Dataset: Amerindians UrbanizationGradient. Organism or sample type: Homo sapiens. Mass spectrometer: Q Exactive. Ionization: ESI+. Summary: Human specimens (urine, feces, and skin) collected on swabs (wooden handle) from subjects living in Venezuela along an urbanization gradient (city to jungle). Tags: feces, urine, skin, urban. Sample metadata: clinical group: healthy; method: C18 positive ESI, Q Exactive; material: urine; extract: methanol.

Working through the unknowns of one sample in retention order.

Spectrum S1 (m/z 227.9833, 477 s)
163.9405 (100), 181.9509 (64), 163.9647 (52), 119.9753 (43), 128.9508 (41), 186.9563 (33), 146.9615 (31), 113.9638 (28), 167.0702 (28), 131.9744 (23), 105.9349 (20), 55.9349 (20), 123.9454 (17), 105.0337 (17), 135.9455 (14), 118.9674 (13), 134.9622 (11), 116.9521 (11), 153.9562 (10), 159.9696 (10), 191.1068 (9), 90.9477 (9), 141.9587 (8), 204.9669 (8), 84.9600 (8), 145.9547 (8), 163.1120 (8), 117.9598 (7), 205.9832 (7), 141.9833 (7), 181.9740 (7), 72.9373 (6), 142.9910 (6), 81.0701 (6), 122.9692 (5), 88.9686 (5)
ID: Likely inorganic or metal-containing ion.

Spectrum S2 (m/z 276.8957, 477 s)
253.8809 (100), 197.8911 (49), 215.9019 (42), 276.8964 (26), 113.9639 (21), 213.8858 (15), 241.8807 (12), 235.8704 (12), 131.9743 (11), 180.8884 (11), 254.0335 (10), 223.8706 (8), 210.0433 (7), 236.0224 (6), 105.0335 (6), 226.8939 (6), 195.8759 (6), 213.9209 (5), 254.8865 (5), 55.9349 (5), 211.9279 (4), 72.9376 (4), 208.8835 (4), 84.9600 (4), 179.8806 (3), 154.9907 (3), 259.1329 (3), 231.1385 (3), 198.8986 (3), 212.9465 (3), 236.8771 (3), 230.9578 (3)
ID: Likely inorganic or metal-containing ion.

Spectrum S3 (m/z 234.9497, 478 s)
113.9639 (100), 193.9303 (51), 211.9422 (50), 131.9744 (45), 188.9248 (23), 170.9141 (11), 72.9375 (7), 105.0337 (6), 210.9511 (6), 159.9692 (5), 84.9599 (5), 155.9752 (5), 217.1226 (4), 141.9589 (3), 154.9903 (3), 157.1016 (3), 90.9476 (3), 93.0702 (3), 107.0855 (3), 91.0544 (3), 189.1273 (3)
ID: Likely inorganic or metal-containing ion.

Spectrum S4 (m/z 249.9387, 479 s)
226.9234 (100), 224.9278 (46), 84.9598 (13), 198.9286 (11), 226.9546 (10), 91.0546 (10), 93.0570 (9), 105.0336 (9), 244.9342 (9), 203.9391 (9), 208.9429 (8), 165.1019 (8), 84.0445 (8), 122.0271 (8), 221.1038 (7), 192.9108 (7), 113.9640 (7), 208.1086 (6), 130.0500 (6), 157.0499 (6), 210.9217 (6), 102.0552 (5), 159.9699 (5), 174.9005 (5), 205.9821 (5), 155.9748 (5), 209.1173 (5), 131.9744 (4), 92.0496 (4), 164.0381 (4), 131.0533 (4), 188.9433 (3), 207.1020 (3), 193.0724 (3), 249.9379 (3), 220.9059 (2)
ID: Likely inorganic or metal-containing ion.

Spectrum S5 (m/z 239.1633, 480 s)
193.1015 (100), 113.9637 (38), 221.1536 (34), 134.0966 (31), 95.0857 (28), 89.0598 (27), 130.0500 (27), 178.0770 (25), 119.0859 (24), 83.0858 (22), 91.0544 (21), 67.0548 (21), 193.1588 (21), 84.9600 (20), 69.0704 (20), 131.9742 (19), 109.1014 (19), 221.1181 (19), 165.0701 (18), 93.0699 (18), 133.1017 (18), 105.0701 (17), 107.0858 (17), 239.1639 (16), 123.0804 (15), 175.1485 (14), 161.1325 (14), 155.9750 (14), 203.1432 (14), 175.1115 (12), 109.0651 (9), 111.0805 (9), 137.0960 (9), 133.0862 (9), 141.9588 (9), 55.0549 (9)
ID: Ion formula C14H23O3+; adduct and structure open.
Annotated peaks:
55.0549 C4H7+
67.0548 C5H7+
69.0704 C5H9+
83.0858 C6H11+
91.0544 C7H7+
93.0699 C7H9+
95.0857 C7H11+
105.0701 C8H9+
107.0858 C8H11+
109.0651 C7H9O+
109.1014 C8H13+
111.0805 C7H11O+
119.0859 C9H11+
123.0804 C8H11O+
133.1017 C10H13+
137.0960 C9H13O+
161.1325 C12H17+
175.1115 C12H15O+
175.1485 C13H19+
193.1588 C13H21O+
203.1432 C14H19O+
221.1536 C14H21O2+
239.1639 precursor

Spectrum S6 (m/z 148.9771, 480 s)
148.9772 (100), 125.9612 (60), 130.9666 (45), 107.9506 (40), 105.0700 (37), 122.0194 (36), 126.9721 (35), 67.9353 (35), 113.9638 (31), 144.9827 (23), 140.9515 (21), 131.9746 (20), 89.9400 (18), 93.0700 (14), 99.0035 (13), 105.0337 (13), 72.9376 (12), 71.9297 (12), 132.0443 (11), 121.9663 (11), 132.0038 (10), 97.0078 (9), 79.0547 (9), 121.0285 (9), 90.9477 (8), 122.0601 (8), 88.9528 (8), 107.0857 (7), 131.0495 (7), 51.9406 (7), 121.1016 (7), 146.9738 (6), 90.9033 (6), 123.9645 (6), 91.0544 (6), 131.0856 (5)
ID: Likely inorganic or metal-containing ion.

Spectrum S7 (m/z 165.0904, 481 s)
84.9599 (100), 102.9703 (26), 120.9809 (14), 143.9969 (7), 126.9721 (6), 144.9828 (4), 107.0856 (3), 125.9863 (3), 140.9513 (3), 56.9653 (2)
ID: Best ion formula, uncertain: C10H13O2+. The call may need more than this one scan. Much of the strong signal is not assigned to this ion.

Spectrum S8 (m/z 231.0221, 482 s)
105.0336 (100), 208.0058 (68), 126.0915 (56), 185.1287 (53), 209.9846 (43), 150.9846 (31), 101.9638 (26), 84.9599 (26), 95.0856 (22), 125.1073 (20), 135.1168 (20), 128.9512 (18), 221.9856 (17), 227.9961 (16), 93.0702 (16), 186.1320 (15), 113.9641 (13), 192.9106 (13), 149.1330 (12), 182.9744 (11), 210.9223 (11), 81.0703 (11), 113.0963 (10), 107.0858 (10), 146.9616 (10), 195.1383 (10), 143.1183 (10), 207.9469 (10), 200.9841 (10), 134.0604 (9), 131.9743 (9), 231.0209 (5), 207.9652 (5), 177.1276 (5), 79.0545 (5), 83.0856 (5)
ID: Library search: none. No confident formula.

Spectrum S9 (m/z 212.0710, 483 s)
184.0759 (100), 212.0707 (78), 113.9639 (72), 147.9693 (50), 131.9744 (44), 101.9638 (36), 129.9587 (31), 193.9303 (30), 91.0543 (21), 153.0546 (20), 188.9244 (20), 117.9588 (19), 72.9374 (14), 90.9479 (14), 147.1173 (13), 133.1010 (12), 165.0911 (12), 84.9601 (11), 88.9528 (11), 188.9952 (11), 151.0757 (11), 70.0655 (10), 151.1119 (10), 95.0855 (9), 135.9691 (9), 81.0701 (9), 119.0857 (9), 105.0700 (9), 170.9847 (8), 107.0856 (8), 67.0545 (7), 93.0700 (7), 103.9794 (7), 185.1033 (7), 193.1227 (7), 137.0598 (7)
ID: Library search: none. No confident formula. Neutral losses: CO to 184.0759. By mass alone: 133.1010 C10H13+, 91.0543 C7H7+, 70.0655 C4H8N+. Commonly read as 91.0543 (benzyl or tropylium), though other structures fit.

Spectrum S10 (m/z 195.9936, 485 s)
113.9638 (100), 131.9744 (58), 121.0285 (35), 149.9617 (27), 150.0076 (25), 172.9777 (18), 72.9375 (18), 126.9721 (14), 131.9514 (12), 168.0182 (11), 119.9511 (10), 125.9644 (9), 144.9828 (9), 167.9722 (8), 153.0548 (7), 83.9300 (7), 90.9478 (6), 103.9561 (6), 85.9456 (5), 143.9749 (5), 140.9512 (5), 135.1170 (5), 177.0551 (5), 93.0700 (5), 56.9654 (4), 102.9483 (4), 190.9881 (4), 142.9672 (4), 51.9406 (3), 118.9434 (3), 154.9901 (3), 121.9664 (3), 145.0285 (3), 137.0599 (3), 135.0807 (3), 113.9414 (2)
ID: Likely inorganic or metal-containing ion.

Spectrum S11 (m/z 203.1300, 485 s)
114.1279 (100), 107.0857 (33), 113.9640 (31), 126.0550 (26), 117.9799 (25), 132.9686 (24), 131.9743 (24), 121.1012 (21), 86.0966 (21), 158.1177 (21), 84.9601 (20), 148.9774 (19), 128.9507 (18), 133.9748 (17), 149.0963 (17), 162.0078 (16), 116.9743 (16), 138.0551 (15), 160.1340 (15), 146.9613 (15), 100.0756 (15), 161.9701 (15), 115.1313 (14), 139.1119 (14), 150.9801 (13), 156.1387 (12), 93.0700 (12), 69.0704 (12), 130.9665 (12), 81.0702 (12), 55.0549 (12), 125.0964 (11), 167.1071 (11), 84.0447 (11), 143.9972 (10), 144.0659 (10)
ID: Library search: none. No confident formula. By mass alone: 125.0964 C8H13O+, 114.1279 C7H16N+, 86.0966 C5H12N+, 81.0702 C6H9+, 69.0704 C5H9+, 55.0549 C4H7+. Commonly read as 86.0966 (leucine or isoleucine immonium), though other structures fit.

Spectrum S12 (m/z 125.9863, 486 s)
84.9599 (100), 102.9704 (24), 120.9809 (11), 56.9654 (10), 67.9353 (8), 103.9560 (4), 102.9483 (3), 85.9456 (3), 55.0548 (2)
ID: Reads as calcium adduct ion (CaC3H4NO2+).

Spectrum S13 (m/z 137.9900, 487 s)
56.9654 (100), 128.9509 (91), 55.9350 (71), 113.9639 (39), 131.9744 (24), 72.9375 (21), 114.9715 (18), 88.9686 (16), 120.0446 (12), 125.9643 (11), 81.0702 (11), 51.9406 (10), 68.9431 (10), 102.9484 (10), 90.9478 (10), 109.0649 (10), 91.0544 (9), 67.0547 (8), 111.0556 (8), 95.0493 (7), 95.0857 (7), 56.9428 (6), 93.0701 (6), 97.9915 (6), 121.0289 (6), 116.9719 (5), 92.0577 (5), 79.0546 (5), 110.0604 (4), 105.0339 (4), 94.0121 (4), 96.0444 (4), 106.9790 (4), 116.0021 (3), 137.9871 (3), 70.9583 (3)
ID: Likely inorganic or metal-containing ion.

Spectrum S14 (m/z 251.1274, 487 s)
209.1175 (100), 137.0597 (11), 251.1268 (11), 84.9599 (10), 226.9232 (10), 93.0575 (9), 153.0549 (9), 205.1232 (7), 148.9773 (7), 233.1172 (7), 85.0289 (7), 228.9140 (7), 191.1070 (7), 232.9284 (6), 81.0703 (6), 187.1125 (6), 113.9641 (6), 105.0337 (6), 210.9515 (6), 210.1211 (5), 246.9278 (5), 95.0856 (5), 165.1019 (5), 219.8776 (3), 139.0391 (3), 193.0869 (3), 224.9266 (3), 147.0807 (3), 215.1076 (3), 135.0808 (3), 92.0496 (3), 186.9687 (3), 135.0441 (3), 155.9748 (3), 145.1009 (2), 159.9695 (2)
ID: Best ion formula, uncertain: C14H19O4+.
Annotated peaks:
81.0703 C6H9+
85.0289 C4H5O2+
95.0856 C7H11+
105.0337 C7H5O+
137.0597 C8H9O2+
153.0549 C8H9O3+
187.1125 C13H15O+
191.1070 C12H15O2+
205.1232 C13H17O2+
209.1175 C12H17O3+
233.1172 C14H17O3+
251.1268 precursor

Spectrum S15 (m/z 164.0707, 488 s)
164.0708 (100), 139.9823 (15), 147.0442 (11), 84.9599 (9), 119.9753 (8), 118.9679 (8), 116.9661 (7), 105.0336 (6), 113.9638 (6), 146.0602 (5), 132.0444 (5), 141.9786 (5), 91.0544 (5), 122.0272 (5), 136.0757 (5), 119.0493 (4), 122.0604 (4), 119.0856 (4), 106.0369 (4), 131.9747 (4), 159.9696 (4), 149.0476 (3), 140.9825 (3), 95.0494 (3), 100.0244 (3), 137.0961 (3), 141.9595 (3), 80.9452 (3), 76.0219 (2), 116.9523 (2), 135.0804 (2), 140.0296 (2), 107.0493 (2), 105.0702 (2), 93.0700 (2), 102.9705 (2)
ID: Ion C9H10NO2+, likely [M+H]+ of C9H9NO2; structure open.

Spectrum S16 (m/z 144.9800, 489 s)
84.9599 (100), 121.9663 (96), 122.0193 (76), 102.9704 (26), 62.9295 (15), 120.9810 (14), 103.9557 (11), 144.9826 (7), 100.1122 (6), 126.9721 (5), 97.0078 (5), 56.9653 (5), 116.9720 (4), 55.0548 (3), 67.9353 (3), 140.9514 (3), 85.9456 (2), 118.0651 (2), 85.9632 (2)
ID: Likely inorganic or metal-containing ion.
